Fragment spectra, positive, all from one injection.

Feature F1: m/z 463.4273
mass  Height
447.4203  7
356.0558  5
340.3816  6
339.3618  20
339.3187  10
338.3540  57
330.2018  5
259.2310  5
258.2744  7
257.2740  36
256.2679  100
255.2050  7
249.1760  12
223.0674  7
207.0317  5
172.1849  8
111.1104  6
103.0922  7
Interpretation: Ion formula probably C29H55N2O2+. A better scan would help confirm this. Much of the strong signal is not assigned to this ion. It comes off at 549 s.

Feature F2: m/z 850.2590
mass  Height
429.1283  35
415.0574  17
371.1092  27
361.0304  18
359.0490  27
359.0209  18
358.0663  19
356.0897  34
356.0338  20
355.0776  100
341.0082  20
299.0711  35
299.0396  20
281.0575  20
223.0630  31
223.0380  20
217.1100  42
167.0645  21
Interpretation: Likely siloxane background ion. A better scan would help confirm this. Estimated probability 0.93. It comes off at 571 s.

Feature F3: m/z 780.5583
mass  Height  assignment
721.4470  17
599.4272  5
598.4918  5  C35H69NO4P+
597.4633  9
577.5253  8
576.5172  17
575.4927  6
549.0220  5
516.6841  5
374.7408  5
207.9927  26
207.9650  10  C4H3NO7P+
185.0632  6
184.1226  5
184.0734  100  C5H15NO4P+
148.9858  5
147.9798  5  C3H3NO4P+
146.9895  18
Interpretation: Ion formula probably C44H79NO8P+. A better scan would help confirm this. Estimated probability 0.60. It comes off at 738 s.

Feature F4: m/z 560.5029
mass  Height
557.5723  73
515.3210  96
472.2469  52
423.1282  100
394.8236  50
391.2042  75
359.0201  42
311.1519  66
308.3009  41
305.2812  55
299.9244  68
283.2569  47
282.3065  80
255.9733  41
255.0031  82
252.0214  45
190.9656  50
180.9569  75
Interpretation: Ion formula probably C34H67NNaO3+. Another ion of the same compound would help confirm this. It comes off at 659 s.

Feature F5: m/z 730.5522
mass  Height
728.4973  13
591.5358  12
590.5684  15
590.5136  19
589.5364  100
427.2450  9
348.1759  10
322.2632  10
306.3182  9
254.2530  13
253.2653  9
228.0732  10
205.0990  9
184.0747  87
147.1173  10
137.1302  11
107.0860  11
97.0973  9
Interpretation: Losses from the precursor: C2H8NO4P to 589.5364. Fragments with one fitting formula: 147.1173 C11H15+, 107.0860 C8H11+. It comes off at 548 s.

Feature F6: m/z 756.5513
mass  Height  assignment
694.5049  22
317.1779  22
313.2652  19
267.0885  29
263.1307  25
237.1247  27  C10H22O4P+
221.0761  24
209.0957  32  C15H13O+
201.1290  20
199.1395  19
197.0807  100  C10H13O4+
196.0966  20  C10H14NO3+
184.0814  18
182.0681  20
138.0658  18
135.1165  34  C10H15+
119.0825  37
109.1096  41
Interpretation: Ion formula probably C42H79NO8P+. Estimated probability 0.58. It comes off at 592 s.

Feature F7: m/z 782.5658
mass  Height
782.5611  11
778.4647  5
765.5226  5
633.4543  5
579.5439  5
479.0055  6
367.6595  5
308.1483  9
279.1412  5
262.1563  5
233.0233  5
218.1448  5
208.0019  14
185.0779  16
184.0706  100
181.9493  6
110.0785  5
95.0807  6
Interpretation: Ion formula probably C44H81NO8P+. It comes off at 569 s.

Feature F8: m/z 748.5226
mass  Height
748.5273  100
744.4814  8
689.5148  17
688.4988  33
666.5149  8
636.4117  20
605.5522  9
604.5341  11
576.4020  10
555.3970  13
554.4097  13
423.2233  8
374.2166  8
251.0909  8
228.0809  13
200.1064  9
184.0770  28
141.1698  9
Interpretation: Candidate ion formulas, none certain: C41H76NNaO7P+, score 0.18. Losses from the precursor: C2H4O2 to 688.4988. It comes off at 558 s.

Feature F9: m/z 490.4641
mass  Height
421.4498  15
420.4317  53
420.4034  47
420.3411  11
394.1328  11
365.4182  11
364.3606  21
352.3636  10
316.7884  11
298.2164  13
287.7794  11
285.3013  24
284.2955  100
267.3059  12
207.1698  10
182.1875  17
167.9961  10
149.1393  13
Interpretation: Ion formula probably C32H60NO2+. A better scan would help confirm this. It comes off at 555 s.

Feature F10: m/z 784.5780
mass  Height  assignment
784.5859  4  C44H83NO8P+ (precursor)
780.5270  2
597.4626  2
576.5217  3
575.5302  3
575.4803  2
354.6531  2
307.8476  2
208.0004  10  C5H7NO6P+
207.9760  3
185.0792  12
185.0295  2
184.1396  2
184.0748  100
183.1133  2
148.9974  2
146.9822  2
124.9975  3
Interpretation: C44H83NO8P+; most likely C44H82NO8P as [M+H]+. No structure assigned. Likely class: Glycerophospholipids. Estimated probability 0.75. It comes off at 738 s.

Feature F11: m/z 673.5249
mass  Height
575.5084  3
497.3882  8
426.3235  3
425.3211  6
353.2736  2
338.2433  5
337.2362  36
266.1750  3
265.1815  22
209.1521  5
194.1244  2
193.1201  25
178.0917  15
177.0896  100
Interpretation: Candidate ion formulas, none certain: C35H75N2NaO6P+, score 0.12. It comes off at 581 s.

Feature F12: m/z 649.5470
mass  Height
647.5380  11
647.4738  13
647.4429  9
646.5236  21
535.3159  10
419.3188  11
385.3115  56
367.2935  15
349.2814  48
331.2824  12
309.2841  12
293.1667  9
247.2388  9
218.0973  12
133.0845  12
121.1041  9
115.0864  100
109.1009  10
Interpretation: Fragments with one fitting formula: 115.0864 C5H11N2O+, 109.1009 C8H13+. It comes off at 595 s.

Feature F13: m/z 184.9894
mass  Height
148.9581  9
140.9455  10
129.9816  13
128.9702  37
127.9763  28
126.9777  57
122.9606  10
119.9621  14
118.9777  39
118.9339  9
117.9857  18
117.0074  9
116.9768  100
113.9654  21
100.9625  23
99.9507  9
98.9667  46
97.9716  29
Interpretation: Likely inorganic or metal-containing ion. A better scan would help confirm this. Estimated probability 0.76. It comes off at 745 s.

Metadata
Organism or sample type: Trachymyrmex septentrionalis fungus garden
MS platform: maXis
Preparation in this study: Fungus gardens extracted with dichloromethane:methanol 2:1; UltiMate 3000 UPLC, Kinetex C18 1.7 um 50x2.1 mm column, maXis Q-TOF, ESI positive.
Material: fungus garden
Latitude and longitude as deposited: 33.08 N, 81.77 W
Extract: dichloromethane-methanol 2:1
Method: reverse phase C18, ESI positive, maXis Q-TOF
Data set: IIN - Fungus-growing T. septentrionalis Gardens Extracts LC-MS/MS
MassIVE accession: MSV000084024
